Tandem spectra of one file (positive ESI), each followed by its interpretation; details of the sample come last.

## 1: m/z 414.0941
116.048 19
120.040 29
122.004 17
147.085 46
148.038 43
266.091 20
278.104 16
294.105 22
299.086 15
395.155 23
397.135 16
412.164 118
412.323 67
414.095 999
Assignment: No confident match or formula. Observed at 628 s.

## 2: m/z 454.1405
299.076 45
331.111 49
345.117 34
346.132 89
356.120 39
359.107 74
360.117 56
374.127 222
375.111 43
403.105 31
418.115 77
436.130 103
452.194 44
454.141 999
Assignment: Precursor loses H2O to 436.130, 2 H2O to 418.115. Candidate ion formulas, none certain: C26H20N3O5+ (score 0.40, explains 91%). Observed at 629 s.

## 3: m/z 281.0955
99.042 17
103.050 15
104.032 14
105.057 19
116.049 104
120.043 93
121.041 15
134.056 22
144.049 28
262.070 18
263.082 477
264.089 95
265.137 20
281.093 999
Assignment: Ion formula probably C16H13N2O3+. Estimated probability 0.63. Observed at 633 s.
Assigned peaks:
- m/z 116.049 C8H6N+ (loss of C8H7NO3)
- m/z 120.043 C7H6NO+ (loss of C9H7NO2)
- m/z 263.082 C16H11N2O2+ (loss of H2O)
- m/z 281.093 C16H13N2O3+ (precursor)

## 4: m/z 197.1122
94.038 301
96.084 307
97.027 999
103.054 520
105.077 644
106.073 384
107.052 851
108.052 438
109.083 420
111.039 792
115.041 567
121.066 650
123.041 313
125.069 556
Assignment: Unassigned. Observed at 637 s.

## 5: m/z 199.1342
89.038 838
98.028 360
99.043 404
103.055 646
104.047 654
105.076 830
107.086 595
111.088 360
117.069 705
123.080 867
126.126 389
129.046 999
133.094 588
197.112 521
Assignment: By mass alone: 107.086 C8H11+. Observed at 639 s.

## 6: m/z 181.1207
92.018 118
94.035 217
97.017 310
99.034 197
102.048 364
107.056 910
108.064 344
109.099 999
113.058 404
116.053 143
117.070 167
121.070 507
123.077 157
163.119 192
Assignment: Precursor loses C5H8 to 113.058. Observed at 639 s.

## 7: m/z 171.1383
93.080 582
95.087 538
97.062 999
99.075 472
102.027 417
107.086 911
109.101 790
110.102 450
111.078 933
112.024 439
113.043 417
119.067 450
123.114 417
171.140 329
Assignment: Ion formula probably C10H19O2+. Much of the strong signal is not assigned to this ion. Observed at 651 s.

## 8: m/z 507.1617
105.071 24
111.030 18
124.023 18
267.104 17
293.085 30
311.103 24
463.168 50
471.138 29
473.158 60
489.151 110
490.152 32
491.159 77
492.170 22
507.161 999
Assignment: Precursor loses H2O to 489.151, 2 H2O to 471.138, CO2 to 463.168. Candidate ion formulas, none certain: C23H26F2N4O5P+ (score 0.13, explains 92%). Observed at 651 s.

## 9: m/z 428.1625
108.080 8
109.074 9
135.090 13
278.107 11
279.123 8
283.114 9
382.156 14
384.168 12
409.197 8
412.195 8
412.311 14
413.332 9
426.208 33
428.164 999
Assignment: Precursor loses CO2 to 384.168, CH2O2 to 382.156. Observed at 660 s.

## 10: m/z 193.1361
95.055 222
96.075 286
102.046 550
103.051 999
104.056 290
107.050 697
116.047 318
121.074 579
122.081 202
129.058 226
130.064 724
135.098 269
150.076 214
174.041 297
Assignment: Ion formula probably C11H17N2O+. The call may need more than this one scan. Observed at 672 s.

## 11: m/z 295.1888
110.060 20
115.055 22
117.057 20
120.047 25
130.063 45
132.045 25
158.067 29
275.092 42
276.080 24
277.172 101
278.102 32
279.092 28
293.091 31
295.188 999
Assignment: No annotation. Observed at 673 s.

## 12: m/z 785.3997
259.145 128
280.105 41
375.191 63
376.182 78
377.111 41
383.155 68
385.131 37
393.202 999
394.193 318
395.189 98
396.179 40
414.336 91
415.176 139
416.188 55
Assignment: Ion formula probably C40H57N4O12+. Another ion of the same compound would help confirm this. Estimated probability 0.70. Observed at 673 s.
Assigned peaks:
- m/z 280.105 C16H14N3O2+
- m/z 414.336 C27H44NO2+

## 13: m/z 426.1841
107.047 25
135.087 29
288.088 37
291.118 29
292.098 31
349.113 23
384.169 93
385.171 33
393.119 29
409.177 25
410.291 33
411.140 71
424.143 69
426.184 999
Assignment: Precursor loses C2H2O to 384.169. Observed at 676 s.

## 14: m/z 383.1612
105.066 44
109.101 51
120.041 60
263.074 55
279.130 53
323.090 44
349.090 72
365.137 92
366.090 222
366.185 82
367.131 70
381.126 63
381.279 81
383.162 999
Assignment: Unknown. Observed at 676 s.

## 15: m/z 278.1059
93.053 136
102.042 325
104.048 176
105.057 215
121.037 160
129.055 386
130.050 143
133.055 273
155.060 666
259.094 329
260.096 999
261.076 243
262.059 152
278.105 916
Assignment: Precursor loses NH3 to 261.076, H2O to 260.096. By mass alone: 93.053 C3H9O3+. Observed at 677 s.

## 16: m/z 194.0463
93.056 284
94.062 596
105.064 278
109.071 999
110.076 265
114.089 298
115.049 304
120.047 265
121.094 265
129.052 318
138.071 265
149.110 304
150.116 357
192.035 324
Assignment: Precursor loses SO3 to 114.089. Observed at 680 s.

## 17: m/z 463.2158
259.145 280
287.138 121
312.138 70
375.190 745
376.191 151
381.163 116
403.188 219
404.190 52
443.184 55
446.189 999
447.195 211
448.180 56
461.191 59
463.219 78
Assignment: Precursor loses NH3 to 446.189. Candidate ion formulas, none certain: C22H31N4O7+ (score 0.22, explains 90%); C28H32ClN2O2+ (score 0.21, explains 92%). Observed at 683 s.

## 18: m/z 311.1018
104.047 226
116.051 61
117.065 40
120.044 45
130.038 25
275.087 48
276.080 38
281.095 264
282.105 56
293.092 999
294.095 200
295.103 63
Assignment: Precursor loses H2O to 293.092. Observed at 690 s.

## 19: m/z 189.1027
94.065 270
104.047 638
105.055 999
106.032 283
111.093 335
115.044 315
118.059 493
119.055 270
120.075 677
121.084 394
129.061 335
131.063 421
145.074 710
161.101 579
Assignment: C11H13N2O+; most likely C11H12N2O as [M+H]+. No structure assigned. Much of the strong signal is not assigned to this ion. Observed at 691 s.

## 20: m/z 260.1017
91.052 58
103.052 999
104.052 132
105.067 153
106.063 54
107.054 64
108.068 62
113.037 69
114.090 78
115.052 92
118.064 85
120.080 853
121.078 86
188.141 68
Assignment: Ion formula probably C11H15N3NaO3+. Estimated probability 0.51. Observed at 692 s.
Assigned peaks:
- m/z 114.090 C6H12NO+ (loss of C5H3N2NaO2)
- m/z 118.064 C8H8N+ (loss of C3H7N2NaO3)
- m/z 120.080 C8H10N+ (loss of C3H5N2NaO3)

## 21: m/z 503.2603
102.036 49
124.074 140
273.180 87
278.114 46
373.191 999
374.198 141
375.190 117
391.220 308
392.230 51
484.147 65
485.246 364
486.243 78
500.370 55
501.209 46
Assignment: Precursor loses H2O to 485.246. Candidate ion formulas, none certain: C30H35N2O5+ (score 0.17, explains 71%). Observed at 693 s.

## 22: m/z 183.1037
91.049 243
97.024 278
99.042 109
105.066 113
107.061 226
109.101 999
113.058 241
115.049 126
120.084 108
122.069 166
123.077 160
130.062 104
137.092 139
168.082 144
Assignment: Precursor loses C2H2O3 to 109.101. By mass alone: 109.101 C8H13+. Candidate ion formulas, none certain: C10H15O3+ (score 0.10, explains 30%). Observed at 695 s.

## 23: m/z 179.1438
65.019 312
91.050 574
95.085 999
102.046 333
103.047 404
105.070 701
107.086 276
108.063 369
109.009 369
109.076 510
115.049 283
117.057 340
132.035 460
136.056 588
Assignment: Ion formula probably C12H19O+. Much of the strong signal is not assigned to this ion. Observed at 696 s.

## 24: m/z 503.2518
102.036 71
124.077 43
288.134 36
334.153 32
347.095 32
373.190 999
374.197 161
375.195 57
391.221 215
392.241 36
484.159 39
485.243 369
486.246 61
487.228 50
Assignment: Candidate ion formulas, none certain: C25H35N4O7+ (score 0.10, explains 83%). Observed at 697 s.

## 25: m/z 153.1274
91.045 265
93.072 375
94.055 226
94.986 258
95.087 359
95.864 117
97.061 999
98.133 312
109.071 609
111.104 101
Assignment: C10H17O+; most likely C10H16O as [M+H]+. No structure assigned. Much of the strong signal is not assigned to this ion. Observed at 699 s.

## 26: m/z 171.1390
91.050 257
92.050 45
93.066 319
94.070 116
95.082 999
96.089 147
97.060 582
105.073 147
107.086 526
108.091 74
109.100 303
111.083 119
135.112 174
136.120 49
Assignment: Ion formula probably C10H19O2+. Another ion of the same compound would help confirm this. Much of the strong signal is not assigned to this ion. Observed at 699 s.

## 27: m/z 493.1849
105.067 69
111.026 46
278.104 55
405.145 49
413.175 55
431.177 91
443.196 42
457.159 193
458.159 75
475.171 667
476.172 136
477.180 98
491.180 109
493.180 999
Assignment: Precursor loses H2O to 475.171, 2 H2O to 457.159. Candidate ion formulas, none certain: C24H28ClF2N4O3+ (score 0.09, explains 94%). Observed at 702 s.

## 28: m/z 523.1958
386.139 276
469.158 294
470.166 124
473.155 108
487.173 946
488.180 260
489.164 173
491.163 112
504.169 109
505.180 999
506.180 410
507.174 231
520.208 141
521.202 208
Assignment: Precursor loses H2O to 505.180, CH4O to 491.163, 2 H2O to 487.173, 3 H2O to 469.158. Observed at 705 s.

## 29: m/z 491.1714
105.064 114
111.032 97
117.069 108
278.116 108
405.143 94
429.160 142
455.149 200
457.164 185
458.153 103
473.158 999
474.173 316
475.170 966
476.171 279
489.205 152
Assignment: Precursor loses H2O to 473.158, 2 H2O to 455.149. By mass alone: 105.064 C3H9N2O2+. Observed at 708 s.

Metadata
Sample origin: Streptomyces
MS platform: micrOTOF-Q II
Study design: Marine bacteria isolates were grown in A1 liquid medium and extracted with ethyl acetate for molecular networking. Isolates are annotated with insecticidal and cytotoxic activity and origin.
Extract: ethyl acetate
Insecticidal activity class: C
Setting: deep sea
Material: bacterial culture extract
Medium: A1 liquid medium
Method: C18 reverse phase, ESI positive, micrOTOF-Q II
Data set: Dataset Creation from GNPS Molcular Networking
